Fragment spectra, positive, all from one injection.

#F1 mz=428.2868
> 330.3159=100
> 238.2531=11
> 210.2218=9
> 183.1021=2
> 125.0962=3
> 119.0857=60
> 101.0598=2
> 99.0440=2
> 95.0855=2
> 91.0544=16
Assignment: Low-mass fragments fit 119.0857 C9H11+, 91.0544 C7H7+. Possible markers: 91.0544 (benzyl or tropylium). Formula: undetermined. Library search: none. Eluted at 265 s.

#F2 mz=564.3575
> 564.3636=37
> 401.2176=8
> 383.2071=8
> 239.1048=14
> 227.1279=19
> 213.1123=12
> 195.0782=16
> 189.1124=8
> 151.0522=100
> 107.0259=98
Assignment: Formula: undetermined. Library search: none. Eluted at 273 s.

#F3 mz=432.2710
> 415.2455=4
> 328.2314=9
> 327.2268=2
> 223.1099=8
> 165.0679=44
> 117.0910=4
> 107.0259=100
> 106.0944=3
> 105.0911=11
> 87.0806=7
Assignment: Low-mass fragments fit 105.0911 C5H13O2+, 87.0806 C5H11O+. Formula: undetermined. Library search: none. Eluted at 272 s.

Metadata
Source given for the study: Homo sapiens
Instrument: Q Exactive
Preparation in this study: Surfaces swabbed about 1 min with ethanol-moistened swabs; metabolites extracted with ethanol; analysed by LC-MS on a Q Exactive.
Extract: ethanol
Material: surface swab
Setting: house
Title: Homechem LCMS data
Keywords: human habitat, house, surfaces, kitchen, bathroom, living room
